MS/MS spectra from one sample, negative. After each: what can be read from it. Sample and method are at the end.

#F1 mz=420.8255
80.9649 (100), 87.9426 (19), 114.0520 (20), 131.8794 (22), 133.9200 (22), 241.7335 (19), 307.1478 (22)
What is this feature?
Likely inorganic or metal-containing ion.

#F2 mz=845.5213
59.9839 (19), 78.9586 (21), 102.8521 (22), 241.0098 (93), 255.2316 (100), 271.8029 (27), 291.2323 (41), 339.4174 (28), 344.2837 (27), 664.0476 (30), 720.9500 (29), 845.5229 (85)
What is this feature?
Ion formula probably C44H78O13P-.

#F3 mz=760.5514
253.2170 (100, C16H29O2-), 255.2324 (4), 281.2497 (6, C18H33O2-), 304.8443 (3), 439.2527 (4), 464.3170 (5), 700.5310 (16, C39H75NO7P- loss of C2H4O2)
Identity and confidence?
Tentatively the lipid PC O-32:2 (C40H78NO7P, [M+HCOO]-).

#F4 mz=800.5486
81.8962 (7), 96.9694 (39, H2O4P-), 227.2021 (8, C14H27O2-), 251.2009 (11, C16H27O2-), 253.2175 (88, C16H29O2-), 279.2333 (100, C18H31O2-), 281.2491 (33, C18H33O2-), 282.2516 (12), 283.2528 (7), 306.2527 (13), 307.2553 (11), 414.2487 (7, C21H36NO7-), 608.5774 (7, C42H74NO- loss of CH5O9P), 740.5309 (26)
Identity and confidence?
Probably PC 34:3, C42H78NO8P, as [M+HCOO]-.

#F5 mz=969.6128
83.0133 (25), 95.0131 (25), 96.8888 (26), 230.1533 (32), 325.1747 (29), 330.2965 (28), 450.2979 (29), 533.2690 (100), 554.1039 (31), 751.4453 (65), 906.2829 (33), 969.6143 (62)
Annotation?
Not annotated.

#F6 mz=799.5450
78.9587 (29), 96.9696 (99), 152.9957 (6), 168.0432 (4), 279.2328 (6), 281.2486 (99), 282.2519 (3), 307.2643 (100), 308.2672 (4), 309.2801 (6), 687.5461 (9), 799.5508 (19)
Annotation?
Ion formula probably C44H78O10P-.

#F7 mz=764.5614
88.8677 (11), 90.9607 (11), 319.2650 (100, C21H35O2-), 384.0400 (12), 611.0363 (13)
Identity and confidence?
Ion formula probably C44H79NO7P-.

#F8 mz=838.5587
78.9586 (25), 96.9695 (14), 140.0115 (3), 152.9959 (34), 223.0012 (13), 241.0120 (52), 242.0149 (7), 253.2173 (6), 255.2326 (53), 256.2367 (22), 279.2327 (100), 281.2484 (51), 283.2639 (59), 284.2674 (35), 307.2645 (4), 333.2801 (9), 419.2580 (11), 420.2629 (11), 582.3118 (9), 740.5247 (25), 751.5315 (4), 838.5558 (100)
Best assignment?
Tentatively the lipid PI 34:0 (C43H83O13P, [M-H]-). The selected precursor is its M+1 isotope peak.

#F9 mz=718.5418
255.2330 (100, C16H31O2-), 283.2641 (29, C18H35O2-), 458.7023 (5), 718.5358 (6, C39H77NO8P- precursor)
Which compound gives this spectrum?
Tentatively the lipid PE 34:0 (C39H78NO8P, [M-H]-).

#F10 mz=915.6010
205.1597 (27, C14H21O-), 277.1803 (100, C17H25O3-), 389.2346 (67, C23H33O5-), 435.3335 (7, C23H47O7-), 479.2642 (14, C26H39O8-), 512.8840 (7), 607.3998 (52, C38H55O6-), 655.4268 (8), 697.4296 (25, C41H61O9-), 915.6006 (62, C56H83O10- precursor)
What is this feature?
Tentatively CC(C)(C)c1cc(CCC(=O)OCC(CO)(COC(=O)CCc2cc(C(C)(C)C)c(O)c(C(C)(C)C)c2)COC(=O)CCc2cc(C(C)(C)C)c(O)c(C(C)(C)C)c2)cc(C(C)(C)C)c1O (C56H84O10, [M-H]-). Class: Benzene and substituted derivatives.
Chance of each structure for C56H84O10 [M-H]-: CC(C)(C)c1cc(CCC(=O)OCC(CO)(COC(=O)CCc2cc(C(C)(C)C)c(O)c(C(C)(C)C)c2)COC(=O)CCc2cc(C(C)(C)C)c(O)c(C(C)(C)C)c2)cc(C(C)(C)C)c1O, p=62%; something else, p=38%

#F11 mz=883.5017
78.9587 (20, O3P-), 96.9695 (100, H2O4P-), 108.1357 (3), 138.1559 (3), 139.9211 (2), 176.9356 (11), 194.9463 (5), 241.0091 (3), 266.7314 (3), 281.2495 (4, C18H33O2-), 310.2657 (3), 785.5229 (13), 788.0488 (3)
What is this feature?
Ion formula probably C44H75F3O12P-.

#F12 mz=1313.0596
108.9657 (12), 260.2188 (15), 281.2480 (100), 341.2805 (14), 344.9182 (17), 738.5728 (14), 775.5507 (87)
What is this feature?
Ion formula probably C83H143NO8P-. Some main peaks are unassigned, so the spectrum may be mixed.

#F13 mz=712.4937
81.9961 (10), 84.9738 (13), 105.0716 (12, C8H9-), 137.9967 (13, C2H5NO4P-), 222.2187 (11), 255.2306 (32), 277.2175 (100, C18H29O2-), 305.2488 (16, C20H33O2-), 516.8800 (14)
Identity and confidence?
Probably PE 34:3, C39H72NO8P, as [M-H]-.

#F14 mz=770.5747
170.9672 (2), 281.2488 (100, C18H33O2-), 770.5669 (3, C43H81NO8P- precursor)
Best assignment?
Likely formula C43H82NO8P ([M-H]-, ion C43H81NO8P-).
Chance of each structure for C43H82NO8P [M-H]-: CCCCCCCCC=CCCCCCCCC(=O)OCC(COP(=O)(O)OCCN(C)C)OC(=O)CCCCCCCC=CCCCCCCCC, p=14%; CCCCCCCCC=CCCCCCCCC(=O)OCC(COP(=O)(O)OCCNCC)OC(=O)CCCCCCCC=CCCCCCCCC, p=5%; CCCCCCCCC=CCCCCCCCC(=O)OC(COC=CCCCCCCCCCCCC)COP(=O)(O)OCCNC(=O)CCCCC, p=4%; CCCCCCCCCCCC=CCCCCC(=O)OC(COC=CCCCCCCCCCCCC)COP(=O)(O)OCCNC(=O)CCCCC, p=4%; something else, p=73%

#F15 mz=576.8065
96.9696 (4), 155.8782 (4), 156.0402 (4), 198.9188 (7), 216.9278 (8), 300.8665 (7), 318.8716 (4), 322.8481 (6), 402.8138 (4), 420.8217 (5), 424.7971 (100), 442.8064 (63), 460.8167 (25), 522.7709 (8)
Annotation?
Likely inorganic or metal-containing ion.

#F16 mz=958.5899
78.9588 (33, O3P-), 83.0570 (4), 96.9696 (100, H2O4P-), 237.9493 (5), 246.9463 (5), 293.3635 (5), 308.8674 (4), 389.7799 (5)
Annotation?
Ion formula probably C46H89NO17P-.
Chance of each structure for C46H90NO17P [M-H]-: MIPC t18:0/16:0, CCCCCCCCCCCCCCCC(=O)NC(COP(=O)(O)OC1C(O)C(O)C(O)C(O)C1OC1OC(CO)C(O)C(O)C1O)C(O)C(O)CCCCCCCCCCCCCC, p=11%; MIPC d18:0/16:0, CCCCCCCCCCCCCCCC(O)C(COP(=O)(O)OC1C(O)C(O)C(O)C(O)C1OC1OC(CO)C(O)C(O)C1O)NC(=O)C(O)CCCCCCCCCCCCCC, p=3%; something else, p=86%

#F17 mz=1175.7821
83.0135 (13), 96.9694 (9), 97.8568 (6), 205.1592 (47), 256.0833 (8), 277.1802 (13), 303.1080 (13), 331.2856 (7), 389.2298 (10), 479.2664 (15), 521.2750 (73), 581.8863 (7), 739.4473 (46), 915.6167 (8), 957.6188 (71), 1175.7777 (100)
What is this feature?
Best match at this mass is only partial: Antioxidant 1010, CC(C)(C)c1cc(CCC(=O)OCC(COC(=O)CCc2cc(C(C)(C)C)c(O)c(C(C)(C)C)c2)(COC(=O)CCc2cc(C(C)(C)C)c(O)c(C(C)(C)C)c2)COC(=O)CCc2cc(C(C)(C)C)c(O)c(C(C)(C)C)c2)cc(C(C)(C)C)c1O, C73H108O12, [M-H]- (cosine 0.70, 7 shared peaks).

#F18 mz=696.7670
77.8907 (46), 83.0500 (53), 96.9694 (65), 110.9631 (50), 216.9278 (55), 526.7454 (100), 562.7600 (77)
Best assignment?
Likely inorganic or metal-containing ion.

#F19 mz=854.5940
78.9587 (33, O3P-), 96.9696 (100, H2O4P-), 168.0430 (3), 271.1762 (2), 279.2335 (23, C18H31O2-), 281.2489 (35, C18H33O2-), 305.2490 (80, C20H33O2-), 307.2634 (10, C20H35O2-), 407.8612 (3), 499.1501 (3), 794.5776 (19)
What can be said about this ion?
Likely formula C46H84NO8P ([M+HCOO]-, ion C47H85NO10P-). Class: Glycerophospholipids.

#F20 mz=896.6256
78.9587 (35, O3P-), 91.9813 (2), 96.9696 (100, H2O4P-), 181.8273 (2), 651.5529 (4), 796.8353 (3)
Annotation?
Probably PI-Cer 38:0;O2, C44H88NO11P, as [M+CH3COO]-.

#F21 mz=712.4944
253.2172 (44, C16H29O2-), 279.2039 (5), 279.2327 (100, C18H31O2-), 374.7522 (3), 483.4507 (3), 492.0652 (3), 686.1634 (3)
Best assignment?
The ion is C39H71NO8P-.

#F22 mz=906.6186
71.0135 (35, C3H3O2-), 89.0242 (48, C3H5O3-), 101.0243 (52, C4H5O3-), 113.0244 (28, C5H5O3-), 119.0347 (30, C4H7O4-), 161.0451 (31, C6H9O5-), 179.0564 (28, C6H11O6-), 860.6170 (100)
Identity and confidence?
The ion is C47H88NO15-. Class: Sphingolipids.

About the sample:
Organism: Homo sapiens
Instrument: Thermo Q Exactive Orbitrap
Strain: LNCaP AI
Material: LNCaP AI cells
Extract: butanol-methanol (1:1)
Method: negative polarity, reversed-phase C18
This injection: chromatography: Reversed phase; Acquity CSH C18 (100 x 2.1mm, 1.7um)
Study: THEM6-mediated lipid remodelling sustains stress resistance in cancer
